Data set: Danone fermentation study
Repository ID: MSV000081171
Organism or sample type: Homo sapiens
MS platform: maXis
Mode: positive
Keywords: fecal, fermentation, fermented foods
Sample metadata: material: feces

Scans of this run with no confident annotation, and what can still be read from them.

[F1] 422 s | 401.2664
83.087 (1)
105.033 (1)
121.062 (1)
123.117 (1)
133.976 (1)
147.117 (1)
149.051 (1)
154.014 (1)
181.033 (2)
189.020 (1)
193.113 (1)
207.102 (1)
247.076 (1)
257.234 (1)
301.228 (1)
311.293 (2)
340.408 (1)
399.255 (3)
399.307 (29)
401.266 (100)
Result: The ion is C23H38NaO4+. Another ion of the same compound would help confirm this.

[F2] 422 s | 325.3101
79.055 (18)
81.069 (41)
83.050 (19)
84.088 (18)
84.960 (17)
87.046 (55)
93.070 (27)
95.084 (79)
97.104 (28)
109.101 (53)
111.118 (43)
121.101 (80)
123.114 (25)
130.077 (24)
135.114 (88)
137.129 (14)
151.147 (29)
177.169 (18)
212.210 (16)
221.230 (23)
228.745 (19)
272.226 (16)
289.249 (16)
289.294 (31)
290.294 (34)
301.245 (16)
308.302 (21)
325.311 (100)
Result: Ion formula probably C21H41O2+.

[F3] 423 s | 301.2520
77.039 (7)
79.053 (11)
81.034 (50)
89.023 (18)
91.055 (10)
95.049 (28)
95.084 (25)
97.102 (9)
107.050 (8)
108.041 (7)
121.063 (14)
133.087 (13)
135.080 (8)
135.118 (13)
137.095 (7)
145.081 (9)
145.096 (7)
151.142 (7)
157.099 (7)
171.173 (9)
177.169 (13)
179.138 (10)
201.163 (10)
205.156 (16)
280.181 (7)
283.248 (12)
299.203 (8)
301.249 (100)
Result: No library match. Formula: undetermined. By mass alone: 95.049 C6H7O+, 89.023 C3H5O3+, 81.034 C5H5O+, 77.039 C6H5+.

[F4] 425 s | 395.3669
81.070 (11) C6H9+
85.101 (4) C6H13+
95.086 (3) C7H11+
111.117 (2) C8H15+
113.059 (3)
117.070 (2) C9H9+
119.086 (3) C9H11+
121.099 (3)
123.118 (3)
131.085 (4) C10H11+
133.101 (11) C10H13+
135.117 (2) C10H15+
145.101 (18) C11H13+
147.117 (8) C11H15+
149.131 (2)
157.101 (3) C12H13+
159.116 (15) C12H15+
161.132 (4) C12H17+
173.131 (7) C13H17+
187.146 (2)
199.147 (3)
213.164 (4) C16H21+ (loss of C13H26)
241.195 (2) C18H25+ (loss of C11H22)
255.210 (3) C19H27+ (loss of C10H20)
275.271 (2)
301.253 (8)
319.264 (5)
395.367 (100) C29H47+ precursor
Result: Ion formula probably C29H47+. Class: Steroids and steroid derivatives.
Structure candidates, most likely first: 0.19 Ikshusterol, CCC(CCC(C)C1CCC2C3C(O)C=C4CC(O)CCC4(C)C3CCC12C)C(C)C as [M+H-2H2O]+; 0.04 Stigmast-4-ene-3,6-diol, CCC(CCC(C)C1CCC2C3CC(O)C4=CC(O)CCC4(C)C3CCC12C)C(C)C as [M+H-2H2O]+; 0.04 CCC(CCC(C)C1CCC2C3C=CC4=CC=CCC4(C)C3CCC12C)C(C)C as [M+H]+; 0.73 none of these

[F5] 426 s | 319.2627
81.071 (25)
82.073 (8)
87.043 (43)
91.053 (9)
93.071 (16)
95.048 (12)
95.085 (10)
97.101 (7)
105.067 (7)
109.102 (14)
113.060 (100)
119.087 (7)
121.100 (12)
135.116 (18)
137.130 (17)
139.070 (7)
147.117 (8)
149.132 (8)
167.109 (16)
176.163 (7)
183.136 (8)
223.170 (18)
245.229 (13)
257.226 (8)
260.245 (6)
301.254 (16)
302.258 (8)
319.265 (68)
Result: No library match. Formula: undetermined. By mass alone: 149.132 C11H17+, 147.117 C11H15+, 135.116 C10H15+, 113.060 C6H9O2+, 97.101 C7H13+.

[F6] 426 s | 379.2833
79.054 (6) C6H7+
81.033 (21) C5H5O+
81.070 (9) C6H9+
87.043 (11) C4H7O2+
93.070 (8) C7H9+
95.049 (28) C6H7O+
95.085 (14) C7H11+
107.049 (7) C7H7O+
109.101 (12) C8H13+
113.059 (81) C6H9O2+
121.101 (14) C9H13+
131.085 (9) C10H11+
135.117 (10) C10H15+
145.102 (10)
149.133 (6)
165.128 (9)
171.115 (7)
183.139 (7) C11H19O2+ (loss of C12H20O2)
219.210 (18) C16H27+ (loss of C7H12O4)
223.170 (11)
245.227 (8) C18H29+ (loss of C5H10O4)
283.237 (7)
301.253 (100)
302.255 (22)
319.263 (54) C21H35O2+ (loss of C2H4O2)
320.265 (9)
361.277 (7)
379.279 (9)
Result: The ion is C23H39O4+.

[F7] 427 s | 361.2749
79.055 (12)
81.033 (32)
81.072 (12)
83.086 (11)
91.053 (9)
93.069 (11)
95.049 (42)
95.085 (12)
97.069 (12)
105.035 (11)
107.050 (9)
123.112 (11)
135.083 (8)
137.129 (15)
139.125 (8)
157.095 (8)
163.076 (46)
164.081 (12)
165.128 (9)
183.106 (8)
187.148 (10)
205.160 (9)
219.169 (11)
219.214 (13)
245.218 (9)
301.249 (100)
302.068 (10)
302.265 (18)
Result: The ion is C23H37O3+. This scan alone may not settle the call.

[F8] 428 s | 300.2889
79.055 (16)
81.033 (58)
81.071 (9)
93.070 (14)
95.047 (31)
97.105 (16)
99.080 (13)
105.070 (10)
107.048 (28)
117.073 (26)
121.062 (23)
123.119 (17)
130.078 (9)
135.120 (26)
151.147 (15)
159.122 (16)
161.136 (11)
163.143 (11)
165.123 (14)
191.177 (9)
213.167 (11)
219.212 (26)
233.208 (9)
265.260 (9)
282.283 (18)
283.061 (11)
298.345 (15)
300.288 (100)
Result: Ion formula probably C18H38NO2+. Some main peaks are unassigned, so the spectrum may be mixed.

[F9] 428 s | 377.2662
81.034 (23) C5H5O+
81.070 (9) C6H9+
83.086 (6) C6H11+
87.044 (11) C4H7O2+
89.061 (6)
95.048 (13) C6H7O+
95.087 (12)
107.085 (7) C8H11+
113.060 (45) C6H9O2+
117.072 (7)
121.101 (8) C9H13+
123.119 (17)
133.102 (10)
135.118 (14)
145.097 (6)
149.133 (10) C11H17+
161.131 (6)
163.148 (6) C12H19+
219.211 (10) C16H27+ (loss of C5H11NaO4)
223.163 (20)
283.241 (6) C21H31+ (loss of H7NaO4)
284.245 (6)
301.253 (78) C21H33O+ (loss of H5NaO3)
319.261 (32) C19H36NaO2+ (loss of C2H2O2)
320.268 (12)
324.699 (6)
361.267 (7)
377.264 (100) C21H38NaO4+ precursor
Result: Ion formula probably C21H38NaO4+. This scan alone may not settle the call.

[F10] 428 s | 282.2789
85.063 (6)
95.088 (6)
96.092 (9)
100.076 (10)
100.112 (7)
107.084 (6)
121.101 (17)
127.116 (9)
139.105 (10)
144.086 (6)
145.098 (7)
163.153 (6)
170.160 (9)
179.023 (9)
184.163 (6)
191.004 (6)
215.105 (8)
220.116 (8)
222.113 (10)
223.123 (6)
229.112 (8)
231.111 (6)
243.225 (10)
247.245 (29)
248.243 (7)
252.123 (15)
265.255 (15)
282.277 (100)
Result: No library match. Formula: undetermined. By mass alone: 100.112 C6H14N+.

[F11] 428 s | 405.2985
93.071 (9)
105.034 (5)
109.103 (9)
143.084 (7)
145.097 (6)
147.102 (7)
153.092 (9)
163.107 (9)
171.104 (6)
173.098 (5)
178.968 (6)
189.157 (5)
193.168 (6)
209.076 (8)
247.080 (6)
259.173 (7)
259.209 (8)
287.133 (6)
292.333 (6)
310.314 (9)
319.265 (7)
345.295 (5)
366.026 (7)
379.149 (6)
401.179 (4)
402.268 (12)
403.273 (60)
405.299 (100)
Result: The ion is C23H42NaO4+. Another ion of the same compound would help confirm this.

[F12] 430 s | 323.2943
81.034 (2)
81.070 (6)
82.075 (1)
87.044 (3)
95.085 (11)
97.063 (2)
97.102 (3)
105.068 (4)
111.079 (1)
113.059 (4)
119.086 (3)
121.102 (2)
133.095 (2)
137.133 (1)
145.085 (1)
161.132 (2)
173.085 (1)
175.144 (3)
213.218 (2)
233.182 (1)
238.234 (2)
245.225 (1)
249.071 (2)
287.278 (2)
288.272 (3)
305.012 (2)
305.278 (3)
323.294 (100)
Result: The ion is C21H39O2+.

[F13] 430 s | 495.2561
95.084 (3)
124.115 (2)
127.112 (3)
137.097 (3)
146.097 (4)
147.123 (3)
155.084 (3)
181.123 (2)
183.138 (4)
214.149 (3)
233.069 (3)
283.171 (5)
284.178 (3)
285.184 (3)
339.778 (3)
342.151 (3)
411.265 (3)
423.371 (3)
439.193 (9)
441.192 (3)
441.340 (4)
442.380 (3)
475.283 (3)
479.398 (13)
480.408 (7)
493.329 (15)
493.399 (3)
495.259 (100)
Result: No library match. Formula: undetermined. Precursor loses C4H8 to 439.193. By mass alone: 127.112 C8H15O+.

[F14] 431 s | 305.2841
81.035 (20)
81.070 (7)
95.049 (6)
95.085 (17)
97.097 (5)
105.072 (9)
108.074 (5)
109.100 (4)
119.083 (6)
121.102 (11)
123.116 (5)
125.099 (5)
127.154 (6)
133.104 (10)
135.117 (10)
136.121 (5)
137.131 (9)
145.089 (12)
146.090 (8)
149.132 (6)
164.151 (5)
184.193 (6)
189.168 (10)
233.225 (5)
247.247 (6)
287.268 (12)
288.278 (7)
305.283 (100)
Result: Ion formula probably C21H37O+.

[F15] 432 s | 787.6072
401.268 (10) C25H37O4+
402.270 (5)
405.298 (100) C23H42NaO4+
406.302 (26)
407.305 (4)
Result: Ion C46H84NaO8+, likely [2M+Na]+ of C23H42O4; structure open. Another ion of the same compound would help confirm this.

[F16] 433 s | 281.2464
81.070 (36) C6H9+
83.066 (12)
83.082 (14)
95.086 (17) C7H11+ (loss of C11H22O2)
97.064 (13) C6H9O+ (loss of C12H24O)
97.103 (13)
109.066 (9)
109.101 (28) C8H13+ (loss of C10H20O2)
111.115 (31)
123.081 (12) C8H11O+ (loss of C10H22O)
125.131 (15)
133.101 (15) C10H13+ (loss of C8H20O2)
139.109 (11)
147.116 (13) C11H15+ (loss of C7H18O2)
149.133 (17)
151.111 (16) C10H15O+ (loss of C8H18O)
151.147 (14)
163.149 (17)
175.157 (10)
179.144 (24)
181.161 (9)
221.231 (9)
239.047 (12)
245.227 (39) C18H29+ (loss of 2 H2O)
246.229 (15)
259.089 (10)
263.236 (100) C18H31O+ (loss of H2O)
281.244 (36)
Result: Ion formula probably C18H33O2+. This scan alone may not settle the call.

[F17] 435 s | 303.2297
79.053 (51) C6H7+
81.033 (78) C5H5O+
81.069 (75) C6H9+
83.083 (48)
89.021 (32)
91.054 (56) C7H7+
95.085 (78) C7H11+
97.063 (19) C4H10NaO+
97.103 (37)
107.087 (25)
109.102 (42) C8H13+ (loss of C10H19NaO2)
117.070 (23) C9H9+ (loss of C9H23NaO2)
119.084 (28)
121.063 (42) C6H10NaO+ (loss of C12H22O)
121.100 (25) C9H13+ (loss of C9H19NaO2)
123.080 (62) C8H11O+ (loss of C10H21NaO)
131.084 (43)
135.117 (38) C10H15+ (loss of C8H17NaO2)
145.085 (95)
147.111 (27)
159.116 (25) C12H15+ (loss of C6H17NaO2)
177.126 (33) C10H18NaO+ (loss of C8H14O)
191.178 (26)
259.248 (19)
273.191 (20)
273.255 (20)
285.256 (42)
303.231 (100) C18H32NaO2+ precursor
Result: Ion C18H32NaO2+, likely [M+Na]+ of C18H32O2; structure open. This scan alone may not settle the call.

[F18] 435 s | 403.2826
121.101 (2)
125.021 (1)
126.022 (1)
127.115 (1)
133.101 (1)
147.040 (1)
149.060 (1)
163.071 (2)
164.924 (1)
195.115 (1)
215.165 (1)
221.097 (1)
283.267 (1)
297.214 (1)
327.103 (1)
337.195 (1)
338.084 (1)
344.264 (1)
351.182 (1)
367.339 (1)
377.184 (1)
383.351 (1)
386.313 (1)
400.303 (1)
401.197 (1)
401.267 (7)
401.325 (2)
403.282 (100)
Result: Ion formula probably C23H40NaO4+. This scan alone may not settle the call.

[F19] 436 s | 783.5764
401.268 (11) C25H37O4+
403.283 (100) C25H39O4+
404.285 (23)
405.289 (7)
Result: Ion formula probably C48H79O8+. This scan alone may not settle the call.
